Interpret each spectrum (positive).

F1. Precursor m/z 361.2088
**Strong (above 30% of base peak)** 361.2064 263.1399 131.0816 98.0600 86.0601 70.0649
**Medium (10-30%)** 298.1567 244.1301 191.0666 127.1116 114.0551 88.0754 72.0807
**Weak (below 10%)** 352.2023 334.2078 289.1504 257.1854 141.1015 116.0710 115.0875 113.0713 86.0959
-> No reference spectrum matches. Candidate ion formulas, none certain: C15H29N4O6+ 0.22. Fragments with one fitting formula: 131.0816 C5H11N2O2+, 116.0710 C5H10NO2+, 115.0875 C5H11N2O+, 114.0551 C5H8NO2+, 113.0713 C5H9N2O+, 88.0754 C4H10NO+, 86.0959 C5H12N+, 86.0601 C4H8NO+, 72.0807 C4H10N+, 70.0649 C4H8N+. Retention 4.5 min.

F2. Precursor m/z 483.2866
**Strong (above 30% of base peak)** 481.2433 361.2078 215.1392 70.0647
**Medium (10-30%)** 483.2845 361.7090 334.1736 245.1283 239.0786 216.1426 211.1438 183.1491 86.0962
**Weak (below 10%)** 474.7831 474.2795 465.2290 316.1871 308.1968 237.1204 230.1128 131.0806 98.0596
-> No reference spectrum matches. No formula scored well. Fragments with one fitting formula: 86.0962 C5H12N+, 70.0647 C4H8N+. Retention 4.5 min.

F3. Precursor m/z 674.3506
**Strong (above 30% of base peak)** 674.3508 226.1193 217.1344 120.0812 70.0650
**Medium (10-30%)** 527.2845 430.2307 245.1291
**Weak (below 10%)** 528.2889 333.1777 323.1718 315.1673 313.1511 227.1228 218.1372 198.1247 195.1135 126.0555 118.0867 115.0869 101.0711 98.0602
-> [M+H]+ of C32H47N7O9; probably CC(C)C(NC(=O)C(CO)NC(=O)C(CCC(N)=O)NC(=O)C1CCCN1C(=O)C1CCCN1C(=O)C(N)Cc1ccccc1)C(=O)O or a near isomer. (p = 0.77). Retention 4.5 min.
Assigned peaks: 70.0650: C4H8N+; 98.0602: C5H8NO+; 101.0711: C4H9N2O+; 115.0869: C5H11N2O+; 118.0867: C5H12NO2+; 126.0555: C6H8NO2+; 195.1135: C10H15N2O2+; 198.1247: C9H16N3O2+; 217.1344: C13H17N2O+; 226.1193: C10H16N3O3+; 245.1291: C14H17N2O2+; 315.1673: C13H23N4O5+; 333.1777: C13H25N4O6+; 430.2307: C18H32N5O7+; 674.3508: precursor
Possible structures for C32H47N7O9 [M+H]+ (probability): 0.77 CC(C)C(NC(=O)C(CO)NC(=O)C(CCC(N)=O)NC(=O)C1CCCN1C(=O)C1CCCN1C(=O)C(N)Cc1ccccc1)C(=O)O; 0.23 something else

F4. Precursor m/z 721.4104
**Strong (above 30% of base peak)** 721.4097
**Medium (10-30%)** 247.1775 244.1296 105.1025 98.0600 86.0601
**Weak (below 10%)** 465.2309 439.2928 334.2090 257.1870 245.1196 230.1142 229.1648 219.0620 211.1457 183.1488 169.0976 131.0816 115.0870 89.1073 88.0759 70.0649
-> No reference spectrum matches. No formula scored well. Fragments with one fitting formula: 169.0976 C8H13N2O2+, 131.0816 C5H11N2O2+, 115.0870 C5H11N2O+, 105.1025 C4H13N2O+, 98.0600 C5H8NO+, 89.1073 C4H13N2+, 88.0759 C4H10NO+, 86.0601 C4H8NO+, 70.0649 C4H8N+. Retention 4.5 min.

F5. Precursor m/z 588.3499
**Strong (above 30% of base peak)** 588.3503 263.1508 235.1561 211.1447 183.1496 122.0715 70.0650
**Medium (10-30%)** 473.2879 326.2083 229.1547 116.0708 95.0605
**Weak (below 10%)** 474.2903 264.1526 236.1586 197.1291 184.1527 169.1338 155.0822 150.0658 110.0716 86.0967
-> Ion C29H46N7O6+, likely [M+H]+ of C29H45N7O6; structure open. (p = 0.72). Retention 4.6 min.
Assigned peaks: 70.0650: C4H8N+; 86.0967: C5H12N+; 95.0605: C5H7N2+; 110.0716: C5H8N3+; 116.0708: C5H10NO2+; 122.0715: C6H8N3+; 150.0658: C7H8N3O+; 155.0822: C7H11N2O2+; 169.1338: C9H17N2O+; 197.1291: C10H17N2O2+; 211.1447: C11H19N2O2+; 229.1547: C11H21N2O3+; 235.1561: C12H19N4O+; 263.1508: C13H19N4O2+; 588.3503: precursor

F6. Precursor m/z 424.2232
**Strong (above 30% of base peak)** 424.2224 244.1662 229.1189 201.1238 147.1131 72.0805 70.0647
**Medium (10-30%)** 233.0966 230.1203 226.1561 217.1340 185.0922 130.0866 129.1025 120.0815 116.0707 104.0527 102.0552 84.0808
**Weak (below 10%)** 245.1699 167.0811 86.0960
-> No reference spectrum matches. Candidate ion formulas, none certain: C24H30N3O4+ 0.55. The first would be C24H29N3O4 as [M+H]+. If C24H30N3O4+: assigned ions: 244.1662 C11H22N3O3+, 233.0966 C17H13O+, 229.1189 C10H17N2O4+, 226.1561 C11H20N3O2+, 217.1340 C13H17N2O+, 201.1238 C9H17N2O3+, 185.0922 C8H13N2O3+, 167.0811 C8H11N2O2+, 147.1131 C6H15N2O2+, 130.0866 C6H12NO2+, 129.1025 C6H13N2O+, 116.0707 C5H10NO2+, 102.0552 C4H8NO2+, 86.0960 C5H12N+, 84.0808 C5H10N+, 72.0805 C4H10N+, 70.0647 C4H8N+. Retention 4.7 min.

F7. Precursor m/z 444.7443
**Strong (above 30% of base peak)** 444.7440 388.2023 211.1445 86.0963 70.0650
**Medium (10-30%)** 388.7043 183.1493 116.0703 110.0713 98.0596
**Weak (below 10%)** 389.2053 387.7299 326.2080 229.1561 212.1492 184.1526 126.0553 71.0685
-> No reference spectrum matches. No formula scored well. Fragments with one fitting formula: 126.0553 C6H8NO2+, 116.0703 C5H10NO2+, 110.0713 C5H8N3+, 86.0963 C5H12N+, 70.0650 C4H8N+. Retention 4.7 min.

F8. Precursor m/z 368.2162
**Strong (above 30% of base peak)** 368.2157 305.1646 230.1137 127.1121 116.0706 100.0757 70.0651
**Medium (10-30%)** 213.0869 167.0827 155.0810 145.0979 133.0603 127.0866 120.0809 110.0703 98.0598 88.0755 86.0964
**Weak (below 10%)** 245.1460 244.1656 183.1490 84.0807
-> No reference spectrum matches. No formula scored well. Fragments with one fitting formula: 127.1121 C8H15O+, 127.0866 C6H11N2O+, 116.0706 C5H10NO2+, 100.0757 C5H10NO+, 88.0755 C4H10NO+, 86.0964 C5H12N+, 84.0807 C5H10N+, 70.0651 C4H8N+. Retention 4.7 min.

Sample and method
Species: Burkholderia
Acquired on: impact
Run details: treatment: untreated control; strain: Burkholderia ambifaria H14274; extract: solid-phase extraction; medium: LB
Study: Burkholderia trimethoprim LB
Tags: Burkholderia, Trimethoprim
